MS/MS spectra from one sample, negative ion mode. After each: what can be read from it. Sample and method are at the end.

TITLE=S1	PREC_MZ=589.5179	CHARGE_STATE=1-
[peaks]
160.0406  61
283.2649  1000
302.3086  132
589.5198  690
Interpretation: Tentative composition C36H70NaO4-. This ion alone may not settle the call. Estimated probability 0.71. Retention time: 928 s. Collision energy 40.
Assigned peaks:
  589.5198 = precursor
  283.2649 = C18H35O2-

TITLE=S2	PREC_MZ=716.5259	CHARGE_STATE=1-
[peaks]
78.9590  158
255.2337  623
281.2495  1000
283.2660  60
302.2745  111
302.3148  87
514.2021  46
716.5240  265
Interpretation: A weak lead: PE 34:1, C39H76NO8P, [M-H]-. Estimated probability 0.53. Retention time: 930 s. Collision energy 40.
Assigned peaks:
  716.5240 = precursor
  283.2660 = C18H35O2-
  281.2495 = C18H33O2-
  255.2337 = C16H31O2-
  78.9590 = O3P-

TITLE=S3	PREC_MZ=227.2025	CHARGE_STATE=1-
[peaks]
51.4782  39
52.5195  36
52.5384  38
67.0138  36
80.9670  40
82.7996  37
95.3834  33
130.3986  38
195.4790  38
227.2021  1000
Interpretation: The ion is C14H27O2-. This scan alone may not settle the call. Retention time: 929 s. Collision energy 40.

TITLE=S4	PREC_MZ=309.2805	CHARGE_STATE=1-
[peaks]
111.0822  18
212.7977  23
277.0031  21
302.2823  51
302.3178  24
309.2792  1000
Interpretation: Tentative composition C20H37O2-. Retention time: 928 s. Collision energy 40.

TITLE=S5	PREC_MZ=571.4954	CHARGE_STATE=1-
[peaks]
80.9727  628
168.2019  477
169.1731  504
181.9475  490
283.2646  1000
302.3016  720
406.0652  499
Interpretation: Tentative composition C34H67O6-. Much of the strong signal is not assigned to this ion. Retention time: 929 s. Collision energy 40.

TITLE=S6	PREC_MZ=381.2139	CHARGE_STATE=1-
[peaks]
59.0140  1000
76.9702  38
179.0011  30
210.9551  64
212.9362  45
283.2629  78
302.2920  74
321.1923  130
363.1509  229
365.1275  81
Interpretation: Neutral losses: C2H4O2 to 321.1923. Ranked ion formulas (unconfirmed): C17H33O9-, score 0.61. Assuming C17H33O9-: main product ions: 321.1923 C15H29O7-, 59.0140 C2H3O2-. Retention time: 927 s. Collision energy 40.

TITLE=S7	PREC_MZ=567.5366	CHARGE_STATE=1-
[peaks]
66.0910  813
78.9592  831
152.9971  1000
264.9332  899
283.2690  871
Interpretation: The ion is C36H71O4-. This scan alone may not settle the call. Much of the strong signal is not assigned to this ion. Retention time: 930 s. Collision energy 40.

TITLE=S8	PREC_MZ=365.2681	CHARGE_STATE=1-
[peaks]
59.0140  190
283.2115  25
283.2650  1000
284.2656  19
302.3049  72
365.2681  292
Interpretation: Tentative composition C20H38NaO4-. This ion alone may not settle the call. Estimated probability 0.82. Retention time: 927 s. Collision energy 40.
Assigned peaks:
  365.2681 = precursor
  283.2650 = C18H35O2- loss of C2H3NaO2
  59.0140 = C2H3O2-

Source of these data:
Organism: Mus musculus
Mass spectrometer: Thermo Q Exactive HF hybrid Orbitrap
Strain: FVB129 (wild-type control for FMR1)
Genotype: wild type
Material: anterior cingulate cortex
Sample: treatment: WT; chromatography: Reversed phase; Thermo Hypersil GOLD aQ (100 x 2.1mm,1.9um); sample source: Anterior Cingulate Cortex
Title: Metabolic analysis of Anterior Cingulate Cortex in two Autism Spectrum Disorder mouse models
